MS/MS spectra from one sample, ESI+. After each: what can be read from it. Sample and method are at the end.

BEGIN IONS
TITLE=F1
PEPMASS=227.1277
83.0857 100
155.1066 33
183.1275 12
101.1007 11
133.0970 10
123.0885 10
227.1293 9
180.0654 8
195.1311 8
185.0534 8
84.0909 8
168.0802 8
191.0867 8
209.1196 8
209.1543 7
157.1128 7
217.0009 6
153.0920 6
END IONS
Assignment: C12H19O4+; most likely C12H18O4 as [M+H]+. No structure assigned. Eluted at 5.4 min.
Annotated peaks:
- 83.0857 C6H11+ (C6H8O4 lost)
- 153.0920 C9H13O2+ (C3H6O2 lost)
- 155.1066 C9H15O2+ (C3H4O2 lost)
- 227.1293 C12H19O4+ (precursor)
Chance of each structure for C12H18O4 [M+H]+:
- 1,6-Bis(acryloyloxy)hexane, C=CC(=O)OCCCCCCOC(=O)C=C (0.24)
- (3-methyl-5-prop-2-enoyloxypentyl) prop-2-enoate, C=CC(=O)OCCC(C)CCOC(=O)C=C (0.09)
- something else (0.67)

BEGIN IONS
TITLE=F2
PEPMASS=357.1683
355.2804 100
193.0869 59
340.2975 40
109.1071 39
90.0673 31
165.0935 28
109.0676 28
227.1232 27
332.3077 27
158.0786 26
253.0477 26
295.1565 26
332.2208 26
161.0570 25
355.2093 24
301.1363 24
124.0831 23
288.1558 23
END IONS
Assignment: Tentative composition C21H25O5+. A better scan would help confirm this. Much of the strong signal is not assigned to this ion. Eluted at 5.4 min.

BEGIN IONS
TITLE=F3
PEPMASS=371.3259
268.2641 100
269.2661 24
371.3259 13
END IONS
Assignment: Tentative composition C21H43N2O3+. A better scan would help confirm this. Eluted at 5.4 min.
Annotated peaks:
- 268.2641 C17H34NO+ (C4H9NO2 lost)
- 371.3259 C21H43N2O3+ (precursor)

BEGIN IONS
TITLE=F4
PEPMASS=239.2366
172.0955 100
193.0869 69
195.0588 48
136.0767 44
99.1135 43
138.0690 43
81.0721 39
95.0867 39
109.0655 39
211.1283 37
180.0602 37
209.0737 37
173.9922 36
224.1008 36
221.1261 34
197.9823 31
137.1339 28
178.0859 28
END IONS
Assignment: Tentative composition C16H31O+. A better scan would help confirm this. Much of the strong signal is not assigned to this ion. Eluted at 5.4 min.

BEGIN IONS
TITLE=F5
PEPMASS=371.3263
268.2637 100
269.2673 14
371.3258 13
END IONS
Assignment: Ion formula C21H43N2O3+; adduct and structure open. A better scan would help confirm this. Eluted at 5.4 min.
Annotated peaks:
- 268.2637 C17H34NO+ (C4H9NO2 lost)
- 371.3258 C21H43N2O3+ (precursor)

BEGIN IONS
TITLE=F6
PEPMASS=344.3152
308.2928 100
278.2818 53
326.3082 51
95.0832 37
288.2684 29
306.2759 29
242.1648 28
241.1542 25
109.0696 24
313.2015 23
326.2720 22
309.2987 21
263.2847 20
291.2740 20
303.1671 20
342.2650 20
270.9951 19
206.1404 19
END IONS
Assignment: Ion formula C20H42NO3+; adduct and structure open. Much of the strong signal is not assigned to this ion. Eluted at 5.5 min.

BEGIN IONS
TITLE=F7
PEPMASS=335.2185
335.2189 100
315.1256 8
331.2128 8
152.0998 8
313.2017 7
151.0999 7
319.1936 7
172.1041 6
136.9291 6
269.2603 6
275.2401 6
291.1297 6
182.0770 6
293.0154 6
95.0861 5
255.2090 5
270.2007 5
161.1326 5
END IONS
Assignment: Tentative composition C18H32NaO4+. A better scan would help confirm this. Eluted at 5.5 min.

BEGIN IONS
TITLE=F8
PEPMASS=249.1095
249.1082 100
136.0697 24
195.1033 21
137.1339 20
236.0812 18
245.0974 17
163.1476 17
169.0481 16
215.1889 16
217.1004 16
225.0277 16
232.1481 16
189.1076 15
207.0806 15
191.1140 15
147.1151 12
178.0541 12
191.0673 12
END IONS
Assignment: Tentative composition C12H18NaO4+. A better scan would help confirm this. Eluted at 5.5 min.

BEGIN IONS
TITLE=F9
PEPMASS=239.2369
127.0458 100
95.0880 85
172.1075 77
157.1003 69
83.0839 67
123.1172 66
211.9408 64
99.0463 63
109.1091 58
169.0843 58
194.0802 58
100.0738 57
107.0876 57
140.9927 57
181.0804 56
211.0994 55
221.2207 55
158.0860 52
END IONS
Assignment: Fragments with one fitting formula: 123.1172 C9H15+. Eluted at 5.5 min.

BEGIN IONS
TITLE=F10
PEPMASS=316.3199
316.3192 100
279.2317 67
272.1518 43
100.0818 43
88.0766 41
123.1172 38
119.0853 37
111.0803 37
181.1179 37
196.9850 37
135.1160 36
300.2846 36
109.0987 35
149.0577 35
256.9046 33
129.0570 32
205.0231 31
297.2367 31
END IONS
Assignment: Fragments with one fitting formula: 88.0766 C4H10NO+. Eluted at 5.5 min.

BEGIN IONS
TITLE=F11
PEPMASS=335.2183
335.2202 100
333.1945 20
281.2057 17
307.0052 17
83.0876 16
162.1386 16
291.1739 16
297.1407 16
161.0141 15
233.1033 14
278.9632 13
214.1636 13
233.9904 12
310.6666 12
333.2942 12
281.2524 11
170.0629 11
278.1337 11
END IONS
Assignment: Tentative composition C18H32NaO4+. A better scan would help confirm this. Much of the strong signal is not assigned to this ion. Eluted at 5.5 min.

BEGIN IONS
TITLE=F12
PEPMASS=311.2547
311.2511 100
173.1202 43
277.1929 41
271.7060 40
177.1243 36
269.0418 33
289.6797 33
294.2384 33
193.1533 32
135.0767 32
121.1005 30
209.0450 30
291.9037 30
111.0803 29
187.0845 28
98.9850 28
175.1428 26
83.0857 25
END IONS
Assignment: Fragments with one fitting formula: 83.0857 C6H11+. Eluted at 5.5 min.

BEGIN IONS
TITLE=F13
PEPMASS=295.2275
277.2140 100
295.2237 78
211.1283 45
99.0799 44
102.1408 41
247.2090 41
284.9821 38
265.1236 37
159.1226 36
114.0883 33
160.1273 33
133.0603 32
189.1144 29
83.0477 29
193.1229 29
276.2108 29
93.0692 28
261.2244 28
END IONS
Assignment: Fragments with one fitting formula: 93.0692 C7H9+. Eluted at 5.5 min.

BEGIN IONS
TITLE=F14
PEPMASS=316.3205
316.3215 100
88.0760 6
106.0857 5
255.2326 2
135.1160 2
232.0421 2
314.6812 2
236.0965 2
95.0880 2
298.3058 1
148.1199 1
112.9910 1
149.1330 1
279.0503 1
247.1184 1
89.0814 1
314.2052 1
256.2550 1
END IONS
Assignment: Tentative composition C19H42NO2+. Eluted at 5.5 min.

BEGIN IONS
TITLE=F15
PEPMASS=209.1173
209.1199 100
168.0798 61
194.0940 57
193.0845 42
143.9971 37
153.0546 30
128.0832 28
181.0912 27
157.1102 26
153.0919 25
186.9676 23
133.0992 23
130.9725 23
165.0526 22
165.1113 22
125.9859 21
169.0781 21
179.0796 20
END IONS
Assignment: Losses from the precursor: C4H8 to 153.0546. Fragments with one fitting formula: 153.0919 C9H13O2+. Eluted at 5.5 min.

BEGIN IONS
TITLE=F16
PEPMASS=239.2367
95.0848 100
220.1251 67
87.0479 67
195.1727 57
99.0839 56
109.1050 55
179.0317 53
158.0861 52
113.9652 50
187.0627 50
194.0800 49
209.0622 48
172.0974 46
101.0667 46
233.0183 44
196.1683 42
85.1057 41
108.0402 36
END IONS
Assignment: Tentative composition C16H31O+. Much of the strong signal is not assigned to this ion. Eluted at 5.6 min.

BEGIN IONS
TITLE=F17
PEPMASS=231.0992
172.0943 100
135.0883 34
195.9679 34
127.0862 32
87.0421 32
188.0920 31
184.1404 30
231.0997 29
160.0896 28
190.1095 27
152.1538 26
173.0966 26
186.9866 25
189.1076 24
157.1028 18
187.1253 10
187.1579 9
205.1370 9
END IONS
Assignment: Ion formula C12H16NaO3+; adduct and structure open. This ion alone may not settle the call. Much of the strong signal is not assigned to this ion. Eluted at 5.6 min.

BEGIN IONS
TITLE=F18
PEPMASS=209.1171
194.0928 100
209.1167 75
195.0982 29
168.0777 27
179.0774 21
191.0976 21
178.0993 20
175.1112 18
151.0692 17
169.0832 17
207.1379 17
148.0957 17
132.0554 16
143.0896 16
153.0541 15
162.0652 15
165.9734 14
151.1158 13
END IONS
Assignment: C12H17O3+; most likely C12H16O3 as [M+H]+. No structure assigned. Eluted at 5.6 min.

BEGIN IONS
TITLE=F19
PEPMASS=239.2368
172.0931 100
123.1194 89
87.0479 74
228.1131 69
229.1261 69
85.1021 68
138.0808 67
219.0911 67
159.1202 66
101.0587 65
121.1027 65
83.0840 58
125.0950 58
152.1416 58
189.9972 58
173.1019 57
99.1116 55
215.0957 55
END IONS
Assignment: Tentative composition C16H31O+. Much of the strong signal is not assigned to this ion. Eluted at 5.6 min.

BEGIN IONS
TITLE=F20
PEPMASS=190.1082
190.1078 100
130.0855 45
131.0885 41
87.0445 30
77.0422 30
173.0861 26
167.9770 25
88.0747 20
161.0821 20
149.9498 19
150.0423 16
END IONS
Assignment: Tentative composition C8H16NO4+. Eluted at 5.7 min.

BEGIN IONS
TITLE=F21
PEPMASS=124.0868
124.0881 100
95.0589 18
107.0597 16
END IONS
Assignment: Tentative composition C6H10N3+. A better scan would help confirm this. Eluted at 5.7 min.

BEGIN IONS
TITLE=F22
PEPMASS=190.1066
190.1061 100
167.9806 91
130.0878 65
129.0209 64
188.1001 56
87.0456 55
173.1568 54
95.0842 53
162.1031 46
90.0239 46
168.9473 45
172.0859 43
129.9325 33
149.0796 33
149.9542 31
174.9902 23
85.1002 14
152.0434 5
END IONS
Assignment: Tentative composition C8H16NO4+. A better scan would help confirm this. Much of the strong signal is not assigned to this ion. Eluted at 5.7 min.

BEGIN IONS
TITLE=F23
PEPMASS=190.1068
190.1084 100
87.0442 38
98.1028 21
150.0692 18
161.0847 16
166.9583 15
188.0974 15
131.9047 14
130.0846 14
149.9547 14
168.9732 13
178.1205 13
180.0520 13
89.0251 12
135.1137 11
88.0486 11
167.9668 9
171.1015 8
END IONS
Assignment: Tentative composition C8H16NO4+. A better scan would help confirm this. Eluted at 5.7 min.

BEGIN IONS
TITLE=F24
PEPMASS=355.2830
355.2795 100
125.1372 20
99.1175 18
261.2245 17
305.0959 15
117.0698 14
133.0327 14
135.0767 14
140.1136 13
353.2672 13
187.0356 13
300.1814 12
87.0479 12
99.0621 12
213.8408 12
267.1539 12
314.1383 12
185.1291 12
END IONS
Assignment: Fragments with one fitting formula: 117.0698 C9H9+, 99.1175 C7H15+. Eluted at 5.7 min.

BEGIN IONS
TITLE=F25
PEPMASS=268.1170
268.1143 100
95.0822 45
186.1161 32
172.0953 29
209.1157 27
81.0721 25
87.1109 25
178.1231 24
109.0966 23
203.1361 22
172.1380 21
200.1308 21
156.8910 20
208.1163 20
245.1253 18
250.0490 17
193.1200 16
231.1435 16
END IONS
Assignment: Unassigned. Eluted at 5.7 min.

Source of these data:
Organism or sample type: Homo sapiens
MS platform: maXis
Preparation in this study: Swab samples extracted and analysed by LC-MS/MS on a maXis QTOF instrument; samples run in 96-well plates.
Material: skin of right hand
Data set: Amazon skin and environmental samples
Tags: Amazon, skin, environment
